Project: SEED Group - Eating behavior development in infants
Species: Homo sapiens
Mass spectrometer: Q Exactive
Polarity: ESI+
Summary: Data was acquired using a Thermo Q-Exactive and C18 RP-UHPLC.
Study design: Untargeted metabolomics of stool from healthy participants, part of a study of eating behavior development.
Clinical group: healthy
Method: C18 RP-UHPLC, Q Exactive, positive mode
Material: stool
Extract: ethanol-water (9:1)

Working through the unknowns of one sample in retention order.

{"spectrum_id": "F1", "pepmass": 229.1907, "charge": "1+", "retention_time_s": 27, "peak_list": [[70.065, 104, "C4H8N+"], [72.081, 100, "C4H10N+"], [84.081, 446, "C5H10N+"], [86.060, 64, "C4H8NO+"], [86.096, 422, "C5H12N+"], [100.076, 69, "C5H10NO+"], [116.070, 69, "C5H10NO2+"], [122.084, 56, "C7H10N2+•"], [126.091, 131, "C7H12NO+"], [128.107, 104, "C7H14NO+"], [139.086, 102], [140.107, 56, "C8H14NO+ loss of C4H11NO"], [142.122, 189, "C8H16NO+ loss of C4H9NO"], [151.086, 485], [156.138, 105, "C9H18NO+ loss of C3H7NO"], [165.102, 74], [171.149, 60, "C9H19N2O+ loss of C3H6O"], [193.097, 223], [211.108, 88], [211.145, 64], [211.180, 289, "C12H23N2O+ loss of H2O"], [229.191, 1000, "C12H25N2O2+ precursor"]]}
Likely formula C12H24N2O2 ([M+H]+, ion C12H25N2O2+). Estimated probability 0.90.
Ranked candidates for C12H24N2O2 [M+H]+: N-[5-(propanoylamino)pentyl]butanamide, CCCC(=O)NCCCCCNC(=O)CC (0.22); none of these (0.78)

{"spectrum_id": "F2", "pepmass": 399.2597, "charge": "1+", "retention_time_s": 31, "peak_list": [[70.065, 328, "C4H8N+"], [72.081, 99, "C4H10N+"], [84.044, 162, "C4H6NO+"], [84.081, 313, "C5H10N+"], [86.096, 228, "C5H12N+"], [97.076, 172, "C5H9N2+"], [114.091, 80, "C6H12NO+"], [120.081, 108, "C8H10N+"], [126.055, 351, "C6H8NO2+"], [126.091, 351, "C7H12NO+"], [128.107, 154, "C7H14NO+"], [147.058, 338], [171.149, 211, "C9H19N2O+"], [197.165, 96, "C11H21N2O+"], [210.160, 146, "C11H20N3O+"], [214.191, 1000, "C11H24N3O+"], [233.069, 91], [268.078, 245], [269.080, 86], [274.175, 202], [321.228, 92, "C17H29N4O2+ loss of C2H6O3"], [399.257, 353, "C19H35N4O5+ precursor"]]}
Tentative composition C19H35N4O5+. Estimated probability 0.82.

{"spectrum_id": "F3", "pepmass": 222.1963, "charge": "1+", "retention_time_s": 32, "peak_list": [[69.070, 54, "C5H9+"], [72.045, 26], [72.081, 204, "C4H10N+"], [84.081, 22], [86.096, 1000, "C5H12N+"], [87.044, 56], [90.055, 114], [91.058, 46], [120.081, 72, "C8H10N+"], [130.065, 66], [132.044, 30], [137.107, 161, "C8H13N2+ loss of C5H11N"], [151.123, 86, "C9H15N2+ loss of C4H9N"], [158.060, 77], [159.063, 30], [175.086, 161], [176.070, 33], [176.090, 67], [185.101, 24], [203.110, 30], [206.117, 26], [222.196, 162, "C13H24N3+ precursor"]]}
Likely formula C13H23N3 ([M+H]+, ion C13H24N3+). Estimated probability 0.80.
